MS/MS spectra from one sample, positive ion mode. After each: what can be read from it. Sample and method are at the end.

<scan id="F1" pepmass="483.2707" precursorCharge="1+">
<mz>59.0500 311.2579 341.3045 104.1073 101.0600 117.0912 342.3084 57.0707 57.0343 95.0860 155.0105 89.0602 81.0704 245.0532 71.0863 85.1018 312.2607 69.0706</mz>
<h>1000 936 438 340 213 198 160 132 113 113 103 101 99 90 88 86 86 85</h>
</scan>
Ion C22H44O9P+, likely [M+H]+ of C22H43O9P; structure open. Class: Glycerophospholipids. tR 32.4 min.
Peaks: 341.3045 = C21H41O3+ | 311.2579 = C19H35O3+ | 155.0105 = C3H8O5P+ | 117.0912 = C6H13O2+ | 101.0600 = C5H9O2+ | 95.0860 = C7H11+ | 89.0602 = C4H9O2+ | 85.1018 = C6H13+ | 81.0704 = C6H9+ | 71.0863 = C5H11+ | 69.0706 = C5H9+ | 59.0500 = C3H7O+ | 57.0707 = C4H9+ | 57.0343 = C3H5O+

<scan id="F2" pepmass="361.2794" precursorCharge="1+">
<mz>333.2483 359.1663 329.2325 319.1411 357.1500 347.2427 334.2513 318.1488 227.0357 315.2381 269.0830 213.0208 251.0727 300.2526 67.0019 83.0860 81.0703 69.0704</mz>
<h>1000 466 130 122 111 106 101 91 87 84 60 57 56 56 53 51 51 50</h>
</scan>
Precursor loses C2H4 to 333.2483. By mass alone: 83.0860 C6H11+, 81.0703 C6H9+, 69.0704 C5H9+. No formula scored well. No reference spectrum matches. tR 32.4 min.

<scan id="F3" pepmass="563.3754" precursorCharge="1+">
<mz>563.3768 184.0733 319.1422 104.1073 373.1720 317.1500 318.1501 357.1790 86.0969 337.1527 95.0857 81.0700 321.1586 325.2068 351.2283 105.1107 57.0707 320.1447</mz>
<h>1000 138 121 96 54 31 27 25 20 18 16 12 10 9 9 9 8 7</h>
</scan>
By mass alone: 104.1073 C5H14NO+, 95.0857 C7H11+, 86.0969 C5H12N+, 81.0700 C6H9+, 57.0707 C4H9+. No formula scored well. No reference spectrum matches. tR 32.5 min.

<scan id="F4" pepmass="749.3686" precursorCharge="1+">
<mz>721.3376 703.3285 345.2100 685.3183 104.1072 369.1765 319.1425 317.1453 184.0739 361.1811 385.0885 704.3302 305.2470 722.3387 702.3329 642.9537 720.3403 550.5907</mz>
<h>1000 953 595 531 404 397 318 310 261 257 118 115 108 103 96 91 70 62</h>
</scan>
Precursor loses C2H4 to 721.3376, C2H6O to 703.3285. By mass alone: 104.1072 C5H14NO+. No formula scored well. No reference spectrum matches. tR 32.5 min.

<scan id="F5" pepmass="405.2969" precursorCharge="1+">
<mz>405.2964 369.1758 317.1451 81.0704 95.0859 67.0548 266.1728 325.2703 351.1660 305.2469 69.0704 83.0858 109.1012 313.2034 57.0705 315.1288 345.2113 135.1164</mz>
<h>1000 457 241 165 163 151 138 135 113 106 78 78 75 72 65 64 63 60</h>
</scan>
By mass alone: 109.1012 C8H13+, 95.0859 C7H11+, 83.0858 C6H11+, 81.0704 C6H9+, 69.0704 C5H9+, 67.0548 C5H7+, 57.0705 C4H9+. No formula scored well. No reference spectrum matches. tR 32.5 min.

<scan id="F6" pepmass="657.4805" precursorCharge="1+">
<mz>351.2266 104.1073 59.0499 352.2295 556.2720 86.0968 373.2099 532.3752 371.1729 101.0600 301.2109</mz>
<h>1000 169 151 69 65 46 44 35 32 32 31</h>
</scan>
Tentative composition C33H69O12+. A better scan would help confirm this. Much of the strong signal is not assigned to this ion. tR 32.5 min.

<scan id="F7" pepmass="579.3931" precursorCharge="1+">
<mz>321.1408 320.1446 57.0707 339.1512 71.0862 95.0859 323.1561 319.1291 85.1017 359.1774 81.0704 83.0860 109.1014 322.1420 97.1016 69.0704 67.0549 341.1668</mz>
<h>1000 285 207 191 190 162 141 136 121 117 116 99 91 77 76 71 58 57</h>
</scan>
By mass alone: 109.1014 C8H13+, 97.1016 C7H13+, 95.0859 C7H11+, 85.1017 C6H13+, 83.0860 C6H11+, 81.0704 C6H9+, 71.0862 C5H11+, 69.0704 C5H9+, 67.0549 C5H7+, 57.0707 C4H9+. No formula scored well. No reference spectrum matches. tR 32.5 min.

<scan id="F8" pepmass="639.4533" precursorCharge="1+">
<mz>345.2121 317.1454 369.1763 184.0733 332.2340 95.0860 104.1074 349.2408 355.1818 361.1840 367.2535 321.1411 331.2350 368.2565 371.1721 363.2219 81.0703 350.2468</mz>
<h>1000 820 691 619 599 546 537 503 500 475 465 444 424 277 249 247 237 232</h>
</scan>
By mass alone: 104.1074 C5H14NO+, 95.0860 C7H11+, 81.0703 C6H9+. No formula scored well. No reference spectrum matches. tR 32.5 min.

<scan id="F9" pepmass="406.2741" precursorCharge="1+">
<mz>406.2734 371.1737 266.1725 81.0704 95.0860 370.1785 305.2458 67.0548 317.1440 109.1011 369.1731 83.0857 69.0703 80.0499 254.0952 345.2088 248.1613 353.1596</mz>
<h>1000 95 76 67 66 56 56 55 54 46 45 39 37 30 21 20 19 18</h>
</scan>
By mass alone: 109.1011 C8H13+, 95.0860 C7H11+, 83.0857 C6H11+, 81.0704 C6H9+, 80.0499 C5H6N+, 69.0703 C5H9+, 67.0548 C5H7+. No formula scored well. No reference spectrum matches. tR 32.5 min.

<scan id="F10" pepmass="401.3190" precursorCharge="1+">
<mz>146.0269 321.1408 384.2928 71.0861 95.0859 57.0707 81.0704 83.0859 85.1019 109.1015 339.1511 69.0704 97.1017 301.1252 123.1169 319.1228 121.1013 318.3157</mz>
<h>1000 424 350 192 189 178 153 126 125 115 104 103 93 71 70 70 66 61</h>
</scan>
Precursor loses NH3 to 384.2928. By mass alone: 123.1169 C9H15+, 121.1013 C9H13+, 109.1015 C8H13+, 97.1017 C7H13+, 95.0859 C7H11+, 85.1019 C6H13+, 83.0859 C6H11+, 81.0704 C6H9+, 71.0861 C5H11+, 69.0704 C5H9+, 57.0707 C4H9+. No formula scored well. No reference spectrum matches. tR 32.6 min.

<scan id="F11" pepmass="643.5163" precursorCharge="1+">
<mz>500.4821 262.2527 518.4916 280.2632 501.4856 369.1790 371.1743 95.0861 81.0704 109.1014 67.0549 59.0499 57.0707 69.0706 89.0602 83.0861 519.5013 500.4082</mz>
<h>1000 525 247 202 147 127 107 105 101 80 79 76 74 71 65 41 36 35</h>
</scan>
Tentatively CCCCCCCCCC=CCCC=CC(O)C(COP(=O)(O)CCN)NC(=O)CCCCCCCCCCCCCCC or a related isomer (C36H71N2O5P, [M+H]+). Class: Sphingolipids. tR 32.6 min.
Peaks: 500.4821 = C34H62NO+ | 280.2632 = C18H34NO+ | 262.2527 = C18H32N+ | 109.1014 = C8H13+ | 95.0861 = C7H11+ | 83.0861 = C6H11+ | 81.0704 = C6H9+ | 69.0706 = C5H9+ | 67.0549 = C5H7+ | 59.0499 = C3H7O+ | 57.0707 = C4H9+
Candidates for C36H71N2O5P [M+H]+, with the chance of each: CCCCCCCCCC=CCCC=CC(O)C(COP(=O)(O)CCN)NC(=O)CCCCCCCCCCCCCCC (37%) | other (63%)

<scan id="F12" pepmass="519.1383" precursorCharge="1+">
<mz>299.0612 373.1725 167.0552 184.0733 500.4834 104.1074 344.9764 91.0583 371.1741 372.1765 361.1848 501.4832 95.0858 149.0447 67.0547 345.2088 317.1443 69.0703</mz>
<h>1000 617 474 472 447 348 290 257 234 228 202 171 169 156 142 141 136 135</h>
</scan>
Reads as metal adduct ion. A better scan would help confirm this. tR 32.6 min.

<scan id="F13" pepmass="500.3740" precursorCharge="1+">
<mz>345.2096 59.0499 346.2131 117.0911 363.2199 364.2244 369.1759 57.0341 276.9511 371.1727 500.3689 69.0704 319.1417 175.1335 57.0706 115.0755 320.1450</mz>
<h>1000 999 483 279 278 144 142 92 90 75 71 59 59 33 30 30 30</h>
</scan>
By mass alone: 117.0911 C6H13O2+, 69.0704 C5H9+, 59.0499 C3H7O+, 57.0341 C3H5O+. No formula scored well. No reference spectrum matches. tR 32.6 min.

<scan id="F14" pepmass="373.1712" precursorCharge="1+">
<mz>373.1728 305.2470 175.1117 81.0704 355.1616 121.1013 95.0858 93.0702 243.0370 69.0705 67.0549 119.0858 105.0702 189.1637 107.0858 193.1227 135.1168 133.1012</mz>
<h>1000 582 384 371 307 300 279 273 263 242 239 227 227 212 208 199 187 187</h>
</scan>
Precursor loses H2O to 355.1616. By mass alone: 135.1168 C10H15+, 133.1012 C10H13+, 121.1013 C9H13+, 119.0858 C9H11+, 107.0858 C8H11+, 105.0702 C8H9+, 95.0858 C7H11+, 93.0702 C7H9+, 81.0704 C6H9+, 69.0705 C5H9+, 67.0549 C5H7+. No formula scored well. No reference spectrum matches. tR 32.6 min.

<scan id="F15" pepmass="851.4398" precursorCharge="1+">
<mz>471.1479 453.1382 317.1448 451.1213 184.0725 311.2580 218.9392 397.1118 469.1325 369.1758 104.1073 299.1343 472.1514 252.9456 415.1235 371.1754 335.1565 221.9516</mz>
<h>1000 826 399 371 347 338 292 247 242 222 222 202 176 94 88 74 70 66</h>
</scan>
By mass alone: 104.1073 C5H14NO+. No formula scored well. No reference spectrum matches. tR 32.6 min.

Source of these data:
Sample origin: Bathymodiolus azoricus
MS platform: Q Exactive
Preparation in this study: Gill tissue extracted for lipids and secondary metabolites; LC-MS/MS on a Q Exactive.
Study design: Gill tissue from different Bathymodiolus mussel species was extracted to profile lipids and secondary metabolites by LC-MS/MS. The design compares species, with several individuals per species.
Material: gill tissue
Data set: Bathymodiolus comp
Repository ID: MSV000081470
